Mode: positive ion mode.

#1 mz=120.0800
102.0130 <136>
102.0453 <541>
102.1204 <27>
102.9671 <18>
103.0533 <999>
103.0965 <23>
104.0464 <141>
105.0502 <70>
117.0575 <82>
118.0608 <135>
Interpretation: Losses from the precursor: NH3 to 103.0533. Best ion formula, uncertain: C8H10N+. Eluted at 3.0 min.

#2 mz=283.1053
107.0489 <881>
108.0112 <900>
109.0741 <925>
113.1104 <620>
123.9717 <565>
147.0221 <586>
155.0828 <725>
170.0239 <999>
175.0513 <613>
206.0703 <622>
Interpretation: Likely cyclo(tyrosyl-prolyl), O=C1NC(Cc2ccc(O)cc2)C(=O)N2CCCC12 or a close isomer (C14H16N2O3, [M+Na]+). Likely class: Carboxylic acids and derivatives. This ion alone may not settle the call. Eluted at 5.2 min.

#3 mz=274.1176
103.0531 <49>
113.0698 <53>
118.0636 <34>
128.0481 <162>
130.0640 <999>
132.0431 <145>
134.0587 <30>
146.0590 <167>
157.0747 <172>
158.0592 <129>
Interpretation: [M+H]+ of C14H15N3O3; a weak lead is CC1NC(=O)C2CC3(O)c4ccccc4NC3N2C1=O or something close to it. Likely class: Indoles and derivatives. Eluted at 5.7 min.
Possible structures for C14H15N3O3 [M+H]+ (probability): CC1NC(=O)C2CC3(O)c4ccccc4NC3N2C1=O (37%) | other (63%)

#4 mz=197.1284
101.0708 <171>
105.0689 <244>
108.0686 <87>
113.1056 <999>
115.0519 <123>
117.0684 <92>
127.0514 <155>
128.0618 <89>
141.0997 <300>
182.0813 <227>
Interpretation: Likely formula C10H16N2O2 ([M+H]+, ion C10H17N2O2+). Eluted at 7.8 min.

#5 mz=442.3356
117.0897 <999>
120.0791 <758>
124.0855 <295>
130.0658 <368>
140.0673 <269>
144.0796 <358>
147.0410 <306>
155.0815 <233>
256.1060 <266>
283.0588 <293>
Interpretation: Small ions: 130.0658 C9H8N+. Formula: undetermined. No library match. Eluted at 10.0 min.

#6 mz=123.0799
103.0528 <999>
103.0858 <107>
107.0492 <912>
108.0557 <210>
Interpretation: Likely formula C8H10O ([M+H]+, ion C8H11O+). Eluted at 10.1 min.
Possible structures for C8H10O [M+H]+ (probability): 3,4-Xylenol, Cc1ccc(O)cc1C (31%) | other (69%)

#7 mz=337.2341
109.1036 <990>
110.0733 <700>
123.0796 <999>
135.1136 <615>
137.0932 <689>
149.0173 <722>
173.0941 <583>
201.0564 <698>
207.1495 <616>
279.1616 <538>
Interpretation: Formula: undetermined. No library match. Eluted at 13.3 min.

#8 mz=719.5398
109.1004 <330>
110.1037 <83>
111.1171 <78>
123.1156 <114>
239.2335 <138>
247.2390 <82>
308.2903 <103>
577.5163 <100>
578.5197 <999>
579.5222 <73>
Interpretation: Losses from the precursor: C2H8NO4P to 578.5197. Best ion formula, uncertain: C39H77NO8P+. The selected precursor is its M+1 isotope peak. Eluted at 16.5 min.

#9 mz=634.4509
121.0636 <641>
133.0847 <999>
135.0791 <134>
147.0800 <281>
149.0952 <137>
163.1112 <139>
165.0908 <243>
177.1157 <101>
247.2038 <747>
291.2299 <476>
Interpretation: Tentatively Nonoxynol-9, CCCCCCCCCc1ccc(OCCOCCOCCOCCOCCOCCOCCOCCOCCO)cc1 (C33H60O10, [M+NH4]+). Likely class: Phenol ethers. Eluted at 17.3 min.
Possible structures for C33H60O10 [M+NH4]+ (probability): Nonoxynol-9, CCCCCCCCCc1ccc(OCCOCCOCCOCCOCCOCCOCCOCCOCCO)cc1 (51%) | CCC(C)CCC(CC)c1ccc(OCCOCCOCCOCCOCCOCCOCCOCCOCCO)cc1 (7%) | CCC(C)CC(C)(CC)c1ccc(OCCOCCOCCOCCOCCOCCOCCOCCOCCO)cc1 (6%) | CCCCCCC(C)(C)c1ccc(OCCOCCOCCOCCOCCOCCOCCOCCOCCO)cc1 (5%) | other (31%)

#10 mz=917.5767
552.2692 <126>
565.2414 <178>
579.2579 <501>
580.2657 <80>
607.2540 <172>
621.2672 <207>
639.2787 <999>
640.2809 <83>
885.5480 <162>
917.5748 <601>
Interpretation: Losses from the precursor: CH4O to 885.5480. Best ion formula, uncertain: C56H77N4O7+. Eluted at 22.7 min.
Possible structures for C56H76N4O7 [M+H]+ (probability): C=Cc1c(C)c2cc3nc(c4c5nc(cc6[nH]c(cc1[nH]2)c(C)c6CC)C(C)=C5C(=O)OC4(OC)C(=O)OC)C(CCC(=O)OCC=C(C)CCCC(C)CCCC(C)CCCC(C)C)C3C (11%) | C=Cc1c2[nH]c(c1C)C=C1N=C(C(=C(O)C(=O)OC)C3=NC(=CC4=NC(=C2)C(C)=C4CC)C(C)=C3C(=O)OC)C(CCC(=O)OCC=C(C)CCCC(C)CCCC(C)CCCC(C)C)C1C (5%) | other (84%)

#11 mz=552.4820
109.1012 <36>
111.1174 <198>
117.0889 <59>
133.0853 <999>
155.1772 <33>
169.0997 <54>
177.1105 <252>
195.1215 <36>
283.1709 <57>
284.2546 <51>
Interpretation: [M+NH4]+ of C30H62O7; a weak lead is CCCCCCCCCCCCCCCCCCOCCOCCOCCOCCOCCOCCO or something close to it. Likely class: Organooxygen compounds. Eluted at 24.8 min.
Possible structures for C30H62O7 [M+NH4]+ (probability): CCCCCCCCCCCCCCCCCCOCCOCCOCCOCCOCCOCCO (53%) | other (47%)

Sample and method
Study organism: Environmental
Mass spectrometer: Agilent 6545 LC/Q-TOF
Study design: Ex vivo communities derived from human microbiome samples were incubated with a range of drugs to study microbial drug metabolism. Runs cover drug incubations in several donor communities and in GAM medium with each drug.
Treatment: MegestrolAcetate
Medium: GAM medium
Dataset: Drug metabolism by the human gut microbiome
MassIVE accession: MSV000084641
